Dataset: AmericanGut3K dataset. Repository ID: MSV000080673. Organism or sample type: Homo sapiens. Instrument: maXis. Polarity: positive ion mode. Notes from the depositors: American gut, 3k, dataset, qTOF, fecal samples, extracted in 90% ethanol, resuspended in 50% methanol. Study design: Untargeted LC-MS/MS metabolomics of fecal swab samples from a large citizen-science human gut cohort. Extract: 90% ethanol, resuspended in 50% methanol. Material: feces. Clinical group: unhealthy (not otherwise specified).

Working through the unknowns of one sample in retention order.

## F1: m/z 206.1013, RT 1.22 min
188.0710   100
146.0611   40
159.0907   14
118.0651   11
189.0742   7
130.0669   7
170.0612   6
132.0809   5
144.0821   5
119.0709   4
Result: Low-mass fragments fit 132.0809 C9H10N+, 118.0651 C8H8N+.

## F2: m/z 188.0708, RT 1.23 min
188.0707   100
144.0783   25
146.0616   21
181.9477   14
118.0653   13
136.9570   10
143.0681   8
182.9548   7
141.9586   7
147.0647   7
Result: The ion is C11H10NO2+.

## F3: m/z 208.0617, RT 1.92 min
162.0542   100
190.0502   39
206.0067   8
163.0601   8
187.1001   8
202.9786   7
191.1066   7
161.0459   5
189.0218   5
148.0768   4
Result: Ion formula probably C10H10NO4+. A better scan would help confirm this.

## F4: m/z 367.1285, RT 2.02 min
321.1241   100 C19H17N2O3+
322.1255   36
277.0932   28 C14H15NO5+•
251.0793   26 C12H13NO5+•
207.0571   17
163.0292   16
124.9923   12
323.1213   10
321.0733   9
189.0527   8
Result: Ion C20H19N2O5+, likely [M+H]+ of C20H18N2O5; structure open. (p = 0.77)

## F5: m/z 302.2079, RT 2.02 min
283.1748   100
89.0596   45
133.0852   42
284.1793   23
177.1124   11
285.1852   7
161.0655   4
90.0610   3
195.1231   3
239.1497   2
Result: Probably not a sample metabolite as such: magnesium adduct ion, MgC16H31O2Na+. (p = 0.53)

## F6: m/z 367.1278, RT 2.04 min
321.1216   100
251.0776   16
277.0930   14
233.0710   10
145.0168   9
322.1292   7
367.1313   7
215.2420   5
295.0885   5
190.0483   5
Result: Ion formula probably C20H19N2O5+. A better scan would help confirm this.

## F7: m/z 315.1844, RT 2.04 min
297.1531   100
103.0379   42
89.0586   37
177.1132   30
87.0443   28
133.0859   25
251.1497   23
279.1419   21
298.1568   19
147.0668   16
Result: Probably not a sample metabolite as such: magnesium adduct ion, MgC15H31O3S+. (p = 0.50)

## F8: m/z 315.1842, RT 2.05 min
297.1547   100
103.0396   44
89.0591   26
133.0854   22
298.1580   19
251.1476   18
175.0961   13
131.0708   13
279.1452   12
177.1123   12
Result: Probably not a sample metabolite as such: magnesium adduct ion, MgC15H31O3S+. (p = 0.50)

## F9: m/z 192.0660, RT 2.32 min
146.0608   100 C9H8NO+
174.0559   28 C10H8NO2+
192.0656   18 C10H10NO3+ (precursor)
128.0536   10
139.9837   6
175.0648   6
136.9347   5
173.0755   5
119.1370   4
156.9682   3
Result: Ion C10H10NO3+, likely [M+H]+ of C10H9NO3; structure open. A better scan would help confirm this. (p = 0.82)

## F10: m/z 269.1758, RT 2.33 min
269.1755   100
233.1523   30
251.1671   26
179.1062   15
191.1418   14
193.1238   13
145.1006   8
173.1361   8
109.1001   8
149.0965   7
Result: The ion is C15H25O4+. A better scan would help confirm this.

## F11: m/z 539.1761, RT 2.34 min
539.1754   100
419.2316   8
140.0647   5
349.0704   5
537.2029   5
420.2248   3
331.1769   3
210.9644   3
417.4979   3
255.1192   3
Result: Not annotated.

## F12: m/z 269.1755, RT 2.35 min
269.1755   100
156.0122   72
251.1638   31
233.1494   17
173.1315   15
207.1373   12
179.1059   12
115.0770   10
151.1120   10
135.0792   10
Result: Ion formula probably C15H25O4+.

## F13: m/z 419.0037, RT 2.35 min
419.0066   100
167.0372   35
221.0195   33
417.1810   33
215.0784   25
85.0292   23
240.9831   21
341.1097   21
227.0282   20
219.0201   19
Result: Ion formula probably C12H19Cl3NaO8+. A better scan would help confirm this. Much of the strong signal is not assigned to this ion.

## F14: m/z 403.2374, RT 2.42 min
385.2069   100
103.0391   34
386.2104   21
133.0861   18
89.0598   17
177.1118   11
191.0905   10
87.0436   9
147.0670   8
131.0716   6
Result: Probably not a sample metabolite as such: magnesium adduct ion, MgC14H36N4O6Na+. (p = 0.73)

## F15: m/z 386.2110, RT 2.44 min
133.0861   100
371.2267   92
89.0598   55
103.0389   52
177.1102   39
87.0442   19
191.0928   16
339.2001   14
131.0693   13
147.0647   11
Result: Probably not a sample metabolite as such: magnesium adduct ion, MgC13H34N2O9+. (p = 0.74)

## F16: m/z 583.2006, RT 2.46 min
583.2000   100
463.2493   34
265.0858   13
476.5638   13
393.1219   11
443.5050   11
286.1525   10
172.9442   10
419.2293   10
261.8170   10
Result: No confident match or formula.

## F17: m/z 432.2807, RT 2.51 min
415.2542   100 C18H39O10+
133.0860   36
89.0598   35 C4H9O2+ from *CCOCCO
432.2809   32 C18H42NO10+ (precursor)
177.1126   20 C8H17O4+ from *CCOCCOCCOCCO
416.2580   17
221.1390   6 C10H21O5+ from *CCOCCOCCOCCOCCO
227.1048   3
327.2018   3
371.2282   3
Result: [M+NH4]+ of C18H38O10, probably Nonaethylene glycol, OCCOCCOCCOCCOCCOCCOCCOCCOCCO. (p = 0.87).
Ranked candidates for C18H38O10 [M+NH4]+: Nonaethylene glycol, OCCOCCOCCOCCOCCOCCOCCOCCOCCO (0.87); not listed (0.13)

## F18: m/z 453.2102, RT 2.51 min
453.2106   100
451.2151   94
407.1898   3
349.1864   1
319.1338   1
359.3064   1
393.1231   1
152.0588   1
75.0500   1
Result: The ion is C18H38KO10+. Another ion of the same compound would help confirm this.

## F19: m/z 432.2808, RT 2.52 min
415.2542   100 C18H39O10+
133.0864   37
89.0597   35 C4H9O2+ from *CCOCCO
432.2802   33 C18H42NO10+ (precursor)
177.1123   18 C8H17O4+ from *CCOCCOCCOCCO
416.2578   17
227.1046   7
221.1390   6 C10H21O5+ from *CCOCCOCCOCCOCCO
371.2289   3
417.2607   3
Result: [M+NH4]+ of C18H38O10, probably Nonaethylene glycol, OCCOCCOCCOCCOCCOCCOCCOCCOCCO. (p = 0.87).
Ranked candidates for C18H38O10 [M+NH4]+: Nonaethylene glycol, OCCOCCOCCOCCOCCOCCOCCOCCOCCO (0.87); not listed (0.13)

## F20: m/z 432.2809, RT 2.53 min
415.2543   100 C18H39O10+
89.0598   36 C4H9O2+ from *CCOCCO
133.0863   33
432.2800   33 C18H42NO10+ (precursor)
177.1129   17 C8H17O4+ from *CCOCCOCCOCCO
416.2585   15
221.1400   6 C10H21O5+ from *CCOCCOCCOCCOCCO
371.2291   4 C16H35O9+ from *OCCOCCOCCOCCOCCOCCOCCOCCO
417.2586   3
134.0895   3
Result: [M+NH4]+ of C18H38O10, probably Nonaethylene glycol, OCCOCCOCCOCCOCCOCCOCCOCCOCCO. (p = 0.87).
Ranked candidates for C18H38O10 [M+NH4]+: Nonaethylene glycol, OCCOCCOCCOCCOCCOCCOCCOCCOCCO (0.87); not listed (0.13)

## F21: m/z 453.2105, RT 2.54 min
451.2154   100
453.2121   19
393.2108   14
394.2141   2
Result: The ion is C18H38KO10+. Another ion of the same compound would help confirm this. Much of the strong signal is not assigned to this ion.

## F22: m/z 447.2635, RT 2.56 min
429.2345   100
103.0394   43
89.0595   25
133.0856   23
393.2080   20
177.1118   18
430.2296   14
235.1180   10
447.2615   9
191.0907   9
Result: Low-mass fragments fit 103.0394 C4H7O3+, 89.0595 C4H9O2+. Often a marker: 89.0595 (polyethylene glycol unit); isomers are possible.

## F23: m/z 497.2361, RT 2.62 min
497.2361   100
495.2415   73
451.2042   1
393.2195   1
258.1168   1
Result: The ion is C20H42KO11+. Another ion of the same compound would help confirm this.

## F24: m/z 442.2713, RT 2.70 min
442.2706   100 C25H36N3O4+ (precursor)
206.1175   59 C12H16NO2+
207.1205   17
425.2409   12
277.1867   11
294.2189   9 C16H28N3O2+
205.1345   7 C12H17N2O+
347.1581   5
276.2101   5
440.1490   5
Result: Ion formula probably C25H36N3O4+. (p = 0.68)

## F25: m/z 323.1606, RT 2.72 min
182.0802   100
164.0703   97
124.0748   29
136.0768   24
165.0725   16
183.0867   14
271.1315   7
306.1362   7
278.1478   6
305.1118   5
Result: Ion formula probably C16H23N2O5+. A better scan would help confirm this.

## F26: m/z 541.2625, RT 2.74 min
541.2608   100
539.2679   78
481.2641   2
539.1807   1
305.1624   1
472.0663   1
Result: Ion formula probably C22H46KO12+. Another ion of the same compound would help confirm this.

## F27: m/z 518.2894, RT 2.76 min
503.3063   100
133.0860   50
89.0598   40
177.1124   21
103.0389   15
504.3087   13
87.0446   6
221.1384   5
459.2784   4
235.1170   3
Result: Low-mass fragments fit 103.0389 C4H7O3+, 89.0598 C4H9O2+, 87.0446 C4H7O2+. Often a marker: 89.0598 (polyethylene glycol unit); isomers are possible.

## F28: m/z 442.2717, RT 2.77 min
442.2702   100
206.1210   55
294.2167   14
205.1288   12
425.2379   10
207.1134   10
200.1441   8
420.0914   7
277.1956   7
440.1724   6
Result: Ion formula probably C25H36N3O4+. A better scan would help confirm this.

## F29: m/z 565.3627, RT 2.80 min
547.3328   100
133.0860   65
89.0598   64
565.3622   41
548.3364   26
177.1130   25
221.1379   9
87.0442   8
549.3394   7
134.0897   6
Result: Formula candidates: C26H53N4O7S+ (87% of fragment height). Low-mass fragments fit 89.0598 C4H9O2+, 87.0442 C4H7O2+. Often a marker: 89.0598 (polyethylene glycol unit); isomers are possible.

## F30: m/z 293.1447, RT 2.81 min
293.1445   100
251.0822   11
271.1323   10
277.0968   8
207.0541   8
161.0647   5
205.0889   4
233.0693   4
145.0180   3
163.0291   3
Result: Probably not a sample metabolite as such: calcium adduct ion, CaC15H25O3+. (p = 0.55)

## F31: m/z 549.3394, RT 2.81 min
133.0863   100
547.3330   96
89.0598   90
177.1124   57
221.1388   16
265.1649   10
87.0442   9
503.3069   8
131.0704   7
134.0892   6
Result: Low-mass fragments fit 89.0598 C4H9O2+, 87.0442 C4H7O2+. Often a marker: 89.0598 (polyethylene glycol unit); isomers are possible.

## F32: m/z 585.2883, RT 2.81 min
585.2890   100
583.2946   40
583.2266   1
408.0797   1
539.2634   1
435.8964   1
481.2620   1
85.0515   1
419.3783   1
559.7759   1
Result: Ion formula probably C24H50KO13+. A better scan would help confirm this.

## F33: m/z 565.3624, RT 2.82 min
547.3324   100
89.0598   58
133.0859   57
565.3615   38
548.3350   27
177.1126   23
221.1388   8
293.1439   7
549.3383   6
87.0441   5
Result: Formula candidates: C26H53N4O7S+ (89% of fragment height). Low-mass fragments fit 89.0598 C4H9O2+. Often a marker: 89.0598 (polyethylene glycol unit); isomers are possible.

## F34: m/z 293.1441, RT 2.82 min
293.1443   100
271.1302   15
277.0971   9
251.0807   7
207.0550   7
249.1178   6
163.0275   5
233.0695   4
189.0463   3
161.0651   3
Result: Probably not a sample metabolite as such: calcium adduct ion, CaC15H25O3+. (p = 0.55)
